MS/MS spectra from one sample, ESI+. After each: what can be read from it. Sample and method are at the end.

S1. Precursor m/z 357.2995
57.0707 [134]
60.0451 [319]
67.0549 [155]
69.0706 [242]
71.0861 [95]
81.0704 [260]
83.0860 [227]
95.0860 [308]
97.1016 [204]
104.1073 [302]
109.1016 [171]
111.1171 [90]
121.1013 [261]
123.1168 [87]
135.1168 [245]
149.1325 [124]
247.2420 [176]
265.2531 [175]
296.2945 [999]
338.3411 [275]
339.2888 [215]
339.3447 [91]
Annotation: The ion is C21H41O4+. Likely class: Glycerolipids. Elutes at 28.7 min.
Peaks: m/z 57.0707 C4H9+ | m/z 67.0549 C5H7+ | m/z 69.0706 C5H9+ | m/z 71.0861 C5H11+ | m/z 81.0704 C6H9+ | m/z 83.0860 C6H11+ | m/z 95.0860 C7H11+ | m/z 97.1016 C7H13+ | m/z 109.1016 C8H13+ | m/z 111.1171 C8H15+ | m/z 121.1013 C9H13+ | m/z 123.1168 C9H15+ | m/z 135.1168 C10H15+ | m/z 149.1325 C11H17+ | m/z 247.2420 C18H31+ | m/z 265.2531 C18H33O+ (loss of C3H8O3)

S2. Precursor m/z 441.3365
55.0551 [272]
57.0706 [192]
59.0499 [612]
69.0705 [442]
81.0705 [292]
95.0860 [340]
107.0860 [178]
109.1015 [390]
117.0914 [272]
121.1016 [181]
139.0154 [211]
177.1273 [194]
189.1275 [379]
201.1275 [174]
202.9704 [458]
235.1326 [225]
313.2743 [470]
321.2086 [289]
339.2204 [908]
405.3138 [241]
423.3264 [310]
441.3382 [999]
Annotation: Ion C29H45O3+, likely [M+H]+ of C29H44O3; structure open. Elutes at 28.7 min.
Peaks: m/z 55.0551 C4H7+ | m/z 57.0706 C4H9+ | m/z 59.0499 C3H7O+ | m/z 69.0705 C5H9+ | m/z 81.0705 C6H9+ | m/z 95.0860 C7H11+ | m/z 107.0860 C8H11+ | m/z 109.1015 C8H13+ | m/z 117.0914 C6H13O2+ | m/z 121.1016 C9H13+ | m/z 177.1273 C12H17O+ | m/z 189.1275 C13H17O+ | m/z 201.1275 C14H17O+ | m/z 235.1326 C14H19O3+ | m/z 313.2743 C19H37O3+ | m/z 423.3264 C29H43O2+ (loss of H2O) | m/z 441.3382 C29H45O3+ (precursor)

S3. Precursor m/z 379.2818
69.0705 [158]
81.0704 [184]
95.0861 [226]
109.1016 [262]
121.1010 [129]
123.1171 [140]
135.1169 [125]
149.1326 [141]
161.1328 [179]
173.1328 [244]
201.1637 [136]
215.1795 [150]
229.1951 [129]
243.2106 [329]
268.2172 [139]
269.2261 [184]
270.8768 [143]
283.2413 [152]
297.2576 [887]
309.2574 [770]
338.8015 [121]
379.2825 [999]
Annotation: Ion C21H40NaO4+, likely [M+Na]+ of C21H40O4; structure open. Elutes at 28.7 min.
Peaks: m/z 69.0705 C5H9+ | m/z 81.0704 C6H9+ | m/z 95.0861 C7H11+ | m/z 109.1016 C8H13+ | m/z 121.1010 C9H13+ | m/z 123.1171 C9H15+ | m/z 135.1169 C10H15+ | m/z 149.1326 C11H17+ | m/z 161.1328 C12H17+ | m/z 173.1328 C13H17+ | m/z 201.1637 C15H21+ | m/z 243.2106 C18H27+ | m/z 379.2825 C21H40NaO4+ (precursor)

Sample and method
Organism: Bathymodiolus azoricus
Mass spectrometer: Q Exactive
Preparation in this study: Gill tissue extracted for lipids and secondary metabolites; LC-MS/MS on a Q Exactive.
Material: gill tissue
Dataset: Bathymodiolus comp
